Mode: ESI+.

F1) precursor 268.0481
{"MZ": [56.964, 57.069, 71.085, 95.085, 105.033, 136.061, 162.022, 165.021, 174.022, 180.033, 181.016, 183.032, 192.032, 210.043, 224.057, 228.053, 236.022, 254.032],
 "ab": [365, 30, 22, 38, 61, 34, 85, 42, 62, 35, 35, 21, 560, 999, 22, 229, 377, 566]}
Probably not a sample metabolite as such: calcium adduct ion, CaC10H14NO5+. Estimated probability 0.79. RT 466 s.

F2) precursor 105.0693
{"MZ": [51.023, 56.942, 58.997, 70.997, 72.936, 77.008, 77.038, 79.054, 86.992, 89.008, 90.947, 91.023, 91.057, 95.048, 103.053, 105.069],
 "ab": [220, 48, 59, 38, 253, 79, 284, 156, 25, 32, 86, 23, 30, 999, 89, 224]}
Ion formula probably C8H9+. RT 468 s.

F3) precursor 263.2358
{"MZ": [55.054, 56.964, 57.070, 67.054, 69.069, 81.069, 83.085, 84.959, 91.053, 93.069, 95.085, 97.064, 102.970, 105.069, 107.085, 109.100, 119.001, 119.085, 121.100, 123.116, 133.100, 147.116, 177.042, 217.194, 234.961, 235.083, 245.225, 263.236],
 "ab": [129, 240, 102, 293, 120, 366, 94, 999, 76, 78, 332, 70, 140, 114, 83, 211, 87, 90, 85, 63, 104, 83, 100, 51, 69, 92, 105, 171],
 "ion": ["C4H7+", "", "C4H9+", "C5H7+ loss of C13H24O", "C5H9+ loss of C13H22O", "C6H9+ loss of C12H22O", "C6H11+ loss of C12H20O", "", "C7H7+ loss of C11H24O", "C7H9+ loss of C11H22O", "C7H11+ loss of C11H20O", "C6H9O+ loss of C12H22", "", "C8H9+ loss of C10H22O", "C8H11+ loss of C10H20O", "C8H13+ loss of C10H18O", "", "C9H11+ loss of C9H20O", "C9H13+ loss of C9H18O", "C9H15+ loss of C9H16O", "C10H13+ loss of C8H18O", "C11H15+ loss of C7H16O", "", "C16H25+ loss of C2H6O", "", "", "C18H29+ loss of H2O", "C18H31O+ precursor"]}
Composition C18H31O+; not identified further. Estimated probability 1.00. RT 460 s.

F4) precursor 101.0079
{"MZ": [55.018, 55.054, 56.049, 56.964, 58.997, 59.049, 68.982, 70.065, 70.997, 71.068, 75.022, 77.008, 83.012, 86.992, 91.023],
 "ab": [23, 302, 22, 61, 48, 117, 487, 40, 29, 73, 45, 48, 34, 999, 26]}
Probably not a sample metabolite as such: magnesium adduct ion, MgC2H5O3+. Estimated probability 0.97. RT 471 s.

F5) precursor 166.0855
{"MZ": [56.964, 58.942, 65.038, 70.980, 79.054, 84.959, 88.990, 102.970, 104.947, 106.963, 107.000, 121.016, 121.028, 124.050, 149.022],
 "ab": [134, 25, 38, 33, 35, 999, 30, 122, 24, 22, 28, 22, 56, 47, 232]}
Ion formula probably C9H12NO2+. Some main peaks are unassigned, so the spectrum may be mixed. RT 468 s.

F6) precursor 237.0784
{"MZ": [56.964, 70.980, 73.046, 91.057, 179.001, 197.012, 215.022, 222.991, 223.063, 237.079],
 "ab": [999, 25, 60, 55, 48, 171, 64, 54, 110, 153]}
Reads as siloxane background ion. This scan alone may not settle the call. Estimated probability 0.93. RT 469 s.

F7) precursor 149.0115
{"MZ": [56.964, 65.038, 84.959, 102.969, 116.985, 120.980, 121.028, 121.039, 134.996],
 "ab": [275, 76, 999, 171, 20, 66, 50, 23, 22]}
Probably not a sample metabolite as such: calcium adduct ion, CaC3H9O4+. This scan alone may not settle the call. Estimated probability 0.94. RT 459 s.

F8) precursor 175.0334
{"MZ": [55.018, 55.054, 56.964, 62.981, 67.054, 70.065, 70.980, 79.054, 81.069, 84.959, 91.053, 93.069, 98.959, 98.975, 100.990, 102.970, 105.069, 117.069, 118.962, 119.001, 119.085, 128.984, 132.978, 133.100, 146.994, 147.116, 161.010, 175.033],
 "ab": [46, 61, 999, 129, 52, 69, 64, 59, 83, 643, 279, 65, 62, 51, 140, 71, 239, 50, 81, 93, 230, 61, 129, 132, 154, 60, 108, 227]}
Unassigned. RT 464 s.

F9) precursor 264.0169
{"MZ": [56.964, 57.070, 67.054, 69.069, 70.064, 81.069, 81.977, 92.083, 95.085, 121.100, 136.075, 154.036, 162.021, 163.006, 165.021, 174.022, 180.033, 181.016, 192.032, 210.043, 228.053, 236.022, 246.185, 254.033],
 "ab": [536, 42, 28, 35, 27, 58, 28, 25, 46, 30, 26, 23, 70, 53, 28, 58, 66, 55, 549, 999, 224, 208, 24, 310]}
Probably not a sample metabolite as such: calcium adduct ion, CaC10H10NO5+. Estimated probability 0.86. RT 466 s.

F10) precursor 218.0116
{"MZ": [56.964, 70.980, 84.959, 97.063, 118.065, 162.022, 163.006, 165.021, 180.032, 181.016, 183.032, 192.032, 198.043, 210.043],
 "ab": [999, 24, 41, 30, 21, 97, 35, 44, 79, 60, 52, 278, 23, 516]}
Probably not a sample metabolite as such: calcium adduct ion, CaC9H8NO3+. Estimated probability 0.92. RT 467 s.

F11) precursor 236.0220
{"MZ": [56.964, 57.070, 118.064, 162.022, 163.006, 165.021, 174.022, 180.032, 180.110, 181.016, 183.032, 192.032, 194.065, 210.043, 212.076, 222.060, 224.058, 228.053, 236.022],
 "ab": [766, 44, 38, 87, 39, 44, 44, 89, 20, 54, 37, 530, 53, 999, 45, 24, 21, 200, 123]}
Probably not a sample metabolite as such: calcium adduct ion, CaC9H10NO4+. Estimated probability 0.69. RT 466 s.

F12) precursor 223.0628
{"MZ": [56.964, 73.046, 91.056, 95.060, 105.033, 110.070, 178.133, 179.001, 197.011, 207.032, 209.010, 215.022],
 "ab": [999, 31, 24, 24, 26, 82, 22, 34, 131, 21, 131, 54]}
Probably not a sample metabolite as such: calcium adduct ion, CaC10H15O3+. Estimated probability 0.63. RT 469 s.

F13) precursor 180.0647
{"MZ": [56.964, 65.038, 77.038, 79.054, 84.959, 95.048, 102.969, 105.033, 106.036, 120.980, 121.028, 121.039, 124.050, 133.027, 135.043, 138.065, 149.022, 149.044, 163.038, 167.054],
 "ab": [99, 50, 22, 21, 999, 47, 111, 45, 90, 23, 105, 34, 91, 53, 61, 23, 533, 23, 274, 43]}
Ion formula probably C9H10NO3+. Some main peaks are unassigned, so the spectrum may be mixed. RT 467 s.

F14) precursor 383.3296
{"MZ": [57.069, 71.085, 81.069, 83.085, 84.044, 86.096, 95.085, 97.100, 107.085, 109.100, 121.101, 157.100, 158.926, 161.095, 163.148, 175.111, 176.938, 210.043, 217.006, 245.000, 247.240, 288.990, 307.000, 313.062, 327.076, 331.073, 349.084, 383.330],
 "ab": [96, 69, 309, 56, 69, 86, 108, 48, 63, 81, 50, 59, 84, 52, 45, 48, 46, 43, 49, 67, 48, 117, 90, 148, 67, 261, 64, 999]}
Small ions: 157.100 C12H13+, 121.101 C9H13+, 109.100 C8H13+, 107.085 C8H11+, 97.100 C7H13+, 95.085 C7H11+, 86.096 C5H12N+, 84.044 C4H6NO+, 83.085 C6H11+, 81.069 C6H9+, 71.085 C5H11+, 57.069 C4H9+. Possible markers: 86.096 (leucine or isoleucine immonium), 84.044 (glutamate or glutamine fragment). RT 464 s.

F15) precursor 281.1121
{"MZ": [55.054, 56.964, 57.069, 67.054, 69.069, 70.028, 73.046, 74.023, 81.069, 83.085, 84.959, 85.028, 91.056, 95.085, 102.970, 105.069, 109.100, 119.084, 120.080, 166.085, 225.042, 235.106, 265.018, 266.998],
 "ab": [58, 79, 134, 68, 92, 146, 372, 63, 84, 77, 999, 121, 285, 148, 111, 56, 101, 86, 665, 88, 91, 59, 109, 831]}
Likely formula C13H16N2O5 ([M+H]+, ion C13H17N2O5+). Some main peaks are unassigned, so the spectrum may be mixed. RT 458 s.

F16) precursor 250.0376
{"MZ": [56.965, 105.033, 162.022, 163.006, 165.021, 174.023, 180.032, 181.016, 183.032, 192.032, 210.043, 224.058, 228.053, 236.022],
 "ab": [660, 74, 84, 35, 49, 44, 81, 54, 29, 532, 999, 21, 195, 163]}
Probably not a sample metabolite as such: calcium adduct ion, CaC10H12NO4+. Estimated probability 0.83. RT 465 s.

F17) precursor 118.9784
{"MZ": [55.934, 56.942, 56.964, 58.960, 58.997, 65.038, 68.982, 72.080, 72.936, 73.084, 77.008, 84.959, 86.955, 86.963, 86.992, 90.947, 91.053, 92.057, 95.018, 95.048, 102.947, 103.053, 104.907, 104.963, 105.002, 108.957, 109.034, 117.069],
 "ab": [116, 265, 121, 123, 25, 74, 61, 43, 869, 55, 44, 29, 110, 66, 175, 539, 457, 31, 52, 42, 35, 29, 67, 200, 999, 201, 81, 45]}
Probably not a sample metabolite as such: iron adduct ion, FeC2H7O2+. Estimated probability 0.97. RT 463 s.

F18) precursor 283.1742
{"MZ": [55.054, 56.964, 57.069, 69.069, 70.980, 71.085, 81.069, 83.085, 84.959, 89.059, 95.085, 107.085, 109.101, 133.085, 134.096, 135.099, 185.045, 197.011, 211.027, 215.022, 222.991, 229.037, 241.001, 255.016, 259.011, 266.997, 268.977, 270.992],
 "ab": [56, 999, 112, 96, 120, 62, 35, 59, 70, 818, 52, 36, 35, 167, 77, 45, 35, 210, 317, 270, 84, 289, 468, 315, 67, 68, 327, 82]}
Ion formula probably C12H27O7+. This scan alone may not settle the call. Some main peaks are unassigned, so the spectrum may be mixed. RT 470 s.

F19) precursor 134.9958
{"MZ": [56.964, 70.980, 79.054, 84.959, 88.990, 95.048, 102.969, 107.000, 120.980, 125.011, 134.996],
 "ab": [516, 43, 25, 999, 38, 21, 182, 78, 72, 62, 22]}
Probably not a sample metabolite as such: calcium adduct ion, CaC2H7O4+. Estimated probability 0.78. RT 458 s.

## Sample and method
Sample origin: Homo sapiens
Instrument: Orbitrap Fusion Lumos
Preparation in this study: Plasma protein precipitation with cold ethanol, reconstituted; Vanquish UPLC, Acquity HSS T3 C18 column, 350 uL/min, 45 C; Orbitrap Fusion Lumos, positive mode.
Method: C18 HSS T3, positive mode
Material: plasma (NIST RM 8231 suite)
Group: suite 3 material B
Extract: cold ethanol protein precipitation
Dataset: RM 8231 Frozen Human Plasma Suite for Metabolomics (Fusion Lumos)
